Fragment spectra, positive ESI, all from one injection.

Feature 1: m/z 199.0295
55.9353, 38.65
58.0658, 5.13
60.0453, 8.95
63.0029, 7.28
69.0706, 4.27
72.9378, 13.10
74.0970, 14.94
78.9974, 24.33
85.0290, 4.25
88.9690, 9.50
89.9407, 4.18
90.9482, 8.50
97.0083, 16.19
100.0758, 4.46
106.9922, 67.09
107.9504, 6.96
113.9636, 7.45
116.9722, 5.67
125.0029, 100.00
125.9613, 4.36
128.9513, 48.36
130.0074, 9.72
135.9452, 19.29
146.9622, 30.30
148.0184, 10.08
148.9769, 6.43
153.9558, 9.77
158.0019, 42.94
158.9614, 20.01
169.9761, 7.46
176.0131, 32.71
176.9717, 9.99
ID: Unassigned.

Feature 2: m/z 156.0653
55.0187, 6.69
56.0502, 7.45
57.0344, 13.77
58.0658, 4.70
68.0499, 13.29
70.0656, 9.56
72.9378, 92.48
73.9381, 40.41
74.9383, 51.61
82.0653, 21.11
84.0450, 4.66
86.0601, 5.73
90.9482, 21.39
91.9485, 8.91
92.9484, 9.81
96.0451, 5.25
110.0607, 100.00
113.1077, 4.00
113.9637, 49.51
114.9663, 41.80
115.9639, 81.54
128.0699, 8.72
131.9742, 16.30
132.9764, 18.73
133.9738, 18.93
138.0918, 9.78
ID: Ion C7H10NO3+, likely [M+H]+ of C7H9NO3; structure open. Some main peaks are unassigned, so the spectrum may be mixed.

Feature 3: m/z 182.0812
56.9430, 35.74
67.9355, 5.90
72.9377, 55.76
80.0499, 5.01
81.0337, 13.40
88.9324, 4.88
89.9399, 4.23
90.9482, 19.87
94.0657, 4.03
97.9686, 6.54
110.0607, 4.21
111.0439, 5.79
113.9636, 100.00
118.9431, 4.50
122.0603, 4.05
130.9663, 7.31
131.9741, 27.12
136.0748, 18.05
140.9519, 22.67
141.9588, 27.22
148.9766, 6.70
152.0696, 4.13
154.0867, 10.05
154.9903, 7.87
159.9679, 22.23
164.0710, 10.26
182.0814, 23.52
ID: Composition C9H12NO3+; not identified further. Possibly formed in the source. Some main peaks are unassigned, so the spectrum may be mixed.

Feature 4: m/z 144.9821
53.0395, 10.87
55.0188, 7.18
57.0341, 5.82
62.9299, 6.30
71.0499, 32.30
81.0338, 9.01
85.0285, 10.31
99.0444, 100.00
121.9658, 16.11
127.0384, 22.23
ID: No annotation.

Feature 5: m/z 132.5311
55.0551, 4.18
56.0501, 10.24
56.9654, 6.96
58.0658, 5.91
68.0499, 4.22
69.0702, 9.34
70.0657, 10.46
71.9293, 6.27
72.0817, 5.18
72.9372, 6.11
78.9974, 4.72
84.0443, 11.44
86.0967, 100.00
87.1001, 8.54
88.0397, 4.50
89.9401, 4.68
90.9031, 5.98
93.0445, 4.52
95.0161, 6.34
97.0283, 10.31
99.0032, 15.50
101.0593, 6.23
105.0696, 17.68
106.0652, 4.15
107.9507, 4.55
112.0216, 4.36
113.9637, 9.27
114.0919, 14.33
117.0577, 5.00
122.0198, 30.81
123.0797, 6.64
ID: Unknown.

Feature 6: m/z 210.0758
53.0395, 6.65 = C4H5+
55.0184, 7.38 = C3H3O+
69.0338, 8.14 = C4H5O+
79.0547, 9.12 = C6H7+
80.0500, 11.37 = C5H6N+
81.0338, 60.99 = C5H5O+
82.0653, 9.45 = C5H8N+
83.9758, 6.88
91.0549, 9.27 = C7H7+
93.0701, 7.74 = C7H9+
94.0651, 13.96 = C6H8N+
95.0497, 15.16 = C6H7O+
96.0443, 9.90 = C5H6NO+
103.0540, 6.69 = C8H7+
106.0654, 13.27 = C7H8N+
108.0805, 10.86 = C7H10N+
109.0288, 12.74 = C6H5O2+
110.0597, 10.36 = C6H8NO+
114.0549, 15.01 = C5H8NO2+
118.0649, 16.14 = C8H8N+
120.0808, 39.89 = C8H10N+
122.0603, 8.17 = C7H8NO+
124.0751, 9.89 = C7H10NO+
125.0470, 29.22 = C6H7NO2+•
134.0593, 13.84 = C8H8NO+
136.0750, 30.18 = C8H10NO+
138.0550, 27.00 = C7H8NO2+
146.0590, 11.76
148.0754, 12.99 = C9H10NO+
152.0698, 36.38
164.0693, 100.00
180.0643, 11.40
182.0817, 46.75 = C9H12NO3+
187.0172, 14.03
192.0658, 46.41 = C10H10NO3+
210.0768, 91.94 = C10H12NO4+ precursor
ID: Composition C10H12NO4+; not identified further.

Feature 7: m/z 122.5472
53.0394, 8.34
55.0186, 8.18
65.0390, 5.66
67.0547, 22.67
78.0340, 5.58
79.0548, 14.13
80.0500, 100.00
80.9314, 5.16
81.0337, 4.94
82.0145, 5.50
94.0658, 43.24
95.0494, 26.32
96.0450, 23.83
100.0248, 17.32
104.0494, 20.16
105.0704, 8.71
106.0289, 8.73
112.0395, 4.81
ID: No annotation.

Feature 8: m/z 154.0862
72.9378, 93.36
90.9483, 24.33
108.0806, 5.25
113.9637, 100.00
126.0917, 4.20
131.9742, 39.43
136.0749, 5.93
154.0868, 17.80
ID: Tentative composition C8H12NO2+. The call may need more than this one scan. Some main peaks are unassigned, so the spectrum may be mixed.

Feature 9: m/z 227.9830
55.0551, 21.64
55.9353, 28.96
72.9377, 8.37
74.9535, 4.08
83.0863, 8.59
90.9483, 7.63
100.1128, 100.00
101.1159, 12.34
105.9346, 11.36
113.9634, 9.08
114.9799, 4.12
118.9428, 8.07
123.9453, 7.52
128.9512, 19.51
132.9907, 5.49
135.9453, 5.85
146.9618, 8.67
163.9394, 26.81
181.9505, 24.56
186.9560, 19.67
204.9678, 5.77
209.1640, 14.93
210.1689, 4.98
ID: Not annotated.

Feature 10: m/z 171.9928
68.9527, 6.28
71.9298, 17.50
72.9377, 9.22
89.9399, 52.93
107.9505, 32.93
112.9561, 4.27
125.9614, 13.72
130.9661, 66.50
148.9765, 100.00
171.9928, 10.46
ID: Likely inorganic or metal-containing ion.

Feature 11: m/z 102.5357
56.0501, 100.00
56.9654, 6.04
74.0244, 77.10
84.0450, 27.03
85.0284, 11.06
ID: Unassigned.

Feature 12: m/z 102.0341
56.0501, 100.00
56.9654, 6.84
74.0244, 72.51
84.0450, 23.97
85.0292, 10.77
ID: Unassigned.

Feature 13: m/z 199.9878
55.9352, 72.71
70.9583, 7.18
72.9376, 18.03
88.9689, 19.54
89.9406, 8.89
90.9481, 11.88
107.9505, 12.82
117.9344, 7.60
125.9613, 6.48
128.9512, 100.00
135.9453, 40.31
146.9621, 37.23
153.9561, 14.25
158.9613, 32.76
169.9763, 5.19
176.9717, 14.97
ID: Likely inorganic or metal-containing ion.

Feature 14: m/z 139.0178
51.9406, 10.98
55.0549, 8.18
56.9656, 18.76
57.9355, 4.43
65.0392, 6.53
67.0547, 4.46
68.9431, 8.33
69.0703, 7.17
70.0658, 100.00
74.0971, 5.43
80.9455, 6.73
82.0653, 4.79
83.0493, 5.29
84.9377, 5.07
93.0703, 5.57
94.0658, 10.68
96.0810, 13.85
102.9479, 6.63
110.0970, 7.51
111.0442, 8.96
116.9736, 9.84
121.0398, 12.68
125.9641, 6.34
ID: Low-mass fragments fit 65.0392 C5H5+, 55.0549 C4H7+.

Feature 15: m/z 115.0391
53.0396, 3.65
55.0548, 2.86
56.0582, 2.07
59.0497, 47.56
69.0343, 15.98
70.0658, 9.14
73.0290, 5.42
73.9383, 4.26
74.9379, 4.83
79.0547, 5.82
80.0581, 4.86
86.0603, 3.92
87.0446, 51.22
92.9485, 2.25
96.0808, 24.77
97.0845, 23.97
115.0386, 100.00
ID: Mass differences fit CO to 87.0446, C2H2O to 73.0290, CH2O2 to 69.0343. Low-mass fragments fit 87.0446 C4H7O2+, 73.0290 C3H5O2+, 59.0497 C3H7O+, 55.0548 C4H7+.
